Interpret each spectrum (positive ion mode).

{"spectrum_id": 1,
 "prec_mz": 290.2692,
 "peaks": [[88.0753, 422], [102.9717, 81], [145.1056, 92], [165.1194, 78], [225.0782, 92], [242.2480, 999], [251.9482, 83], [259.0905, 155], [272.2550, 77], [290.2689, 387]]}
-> Tentative composition C16H36NO3+. Confidence 0.84. Retention time: 268 s.
Peaks: 290.2689 = precursor | 242.2480 = C15H32NO+ loss of CH4O2 | 88.0753 = C4H10NO+

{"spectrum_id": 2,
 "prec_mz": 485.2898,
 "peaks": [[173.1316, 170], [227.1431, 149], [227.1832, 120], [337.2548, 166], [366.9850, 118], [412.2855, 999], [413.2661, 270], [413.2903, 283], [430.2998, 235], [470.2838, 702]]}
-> Tentative composition C27H42NaO6+. This scan alone may not settle the call. Retention time: 255 s.

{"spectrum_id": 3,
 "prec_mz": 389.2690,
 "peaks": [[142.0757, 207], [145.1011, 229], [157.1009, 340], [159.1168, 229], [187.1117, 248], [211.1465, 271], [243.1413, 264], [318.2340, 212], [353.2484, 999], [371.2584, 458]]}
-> Likely 7-Ketodeoxycholic acid, CC(CCC(=O)O)C1CCC2C3C(=O)CC4CC(O)CCC4(C)C3CC(O)C12C or a close isomer (C24H38O5, [M+H-H2O]+). Confidence 0.82. Retention time: 265 s.
Chance of each structure: 0.37 7-Ketodeoxycholic acid, CC(CCC(=O)O)C1CCC2C3C(=O)CC4CC(O)CCC4(C)C3CC(O)C12C as [M+H-H2O]+ | 0.09 3,12-Diketocholanic acid, CC(CCC(=O)O)C1CCC2C3CCC4CC(=O)CCC4(C)C3CC(=O)C12C as [M+H]+ | 0.54 something else
Peaks: 371.2584 = C24H35O3+ loss of H2O | 353.2484 = C24H33O2+ loss of 2 H2O | 318.2340 = C24H30+• | 211.1465 = C16H19+ | 187.1117 = C13H15O+ | 159.1168 = C12H15+ | 157.1009 = C12H13+ | 145.1011 = C11H13+

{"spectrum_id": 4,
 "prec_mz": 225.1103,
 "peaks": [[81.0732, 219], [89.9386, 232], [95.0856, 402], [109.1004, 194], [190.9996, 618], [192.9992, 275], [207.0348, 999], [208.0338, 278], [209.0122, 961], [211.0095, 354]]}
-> Tentative composition C10H18NaO4+. This spectrum alone may not be enough to confirm it. Some main peaks are unassigned, so the spectrum may be mixed. Retention time: 272 s.

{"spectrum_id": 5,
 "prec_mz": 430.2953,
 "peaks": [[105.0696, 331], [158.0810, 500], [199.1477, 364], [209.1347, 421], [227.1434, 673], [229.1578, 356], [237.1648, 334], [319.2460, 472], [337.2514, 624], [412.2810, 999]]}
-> The ion is C26H40NO4+. Confidence 0.98. Retention time: 255 s.
Peaks: 337.2514 = C24H33O+ loss of C2H7NO3 | 237.1648 = C18H21+ | 229.1578 = C16H21O+ | 227.1434 = C16H19O+ | 199.1477 = C15H19+ | 158.0810 = C7H12NO3+ | 105.0696 = C8H9+

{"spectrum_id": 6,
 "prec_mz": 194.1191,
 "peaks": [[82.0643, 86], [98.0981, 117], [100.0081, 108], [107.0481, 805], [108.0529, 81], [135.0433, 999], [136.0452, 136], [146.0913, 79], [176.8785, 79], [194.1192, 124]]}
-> The ion is C11H16NO2+. This scan alone may not settle the call. Confidence 0.97. Retention time: 263 s.
Peaks: 194.1192 = precursor | 135.0433 = C8H7O2+ loss of C3H9N | 107.0481 = C7H7O+ loss of C4H9NO | 82.0643 = C5H8N+

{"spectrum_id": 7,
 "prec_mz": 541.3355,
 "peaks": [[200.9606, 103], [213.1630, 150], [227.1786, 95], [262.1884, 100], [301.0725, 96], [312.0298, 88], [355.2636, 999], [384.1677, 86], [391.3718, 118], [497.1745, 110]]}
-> The ion is C29H49O9+. This scan alone may not settle the call. Some main peaks are unassigned, so the spectrum may be mixed. Retention time: 269 s.

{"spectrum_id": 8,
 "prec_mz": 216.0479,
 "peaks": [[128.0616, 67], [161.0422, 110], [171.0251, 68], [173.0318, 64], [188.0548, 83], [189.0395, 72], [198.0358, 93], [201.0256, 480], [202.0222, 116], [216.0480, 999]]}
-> C12H10NOS+; most likely C12H9NOS as [M+H]+. No structure assigned. This scan alone may not settle the call. Confidence 0.75. Retention time: 261 s.
Peaks: 216.0480 = precursor | 201.0256 = C11H7NOS+• | 198.0358 = C12H8NS+ loss of H2O | 171.0251 = C11H7S+ loss of CH3NO | 161.0422 = C10H9S+ loss of C2HNO | 128.0616 = C10H8+•

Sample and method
Source given for the study: multiple bacteria species
Acquired on: maXis
Preparation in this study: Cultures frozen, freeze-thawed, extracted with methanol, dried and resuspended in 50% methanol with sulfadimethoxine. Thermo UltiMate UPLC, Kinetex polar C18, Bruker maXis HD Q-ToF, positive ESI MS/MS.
Sample: material: bacterial culture; method: polar C18 reverse phase, positive ESI, maXis Q-ToF; extract: methanol; medium: fecal culture medium with bile salts; time: 72 h anaerobic incubation; strain: Bacteroides sp. D20
Dataset: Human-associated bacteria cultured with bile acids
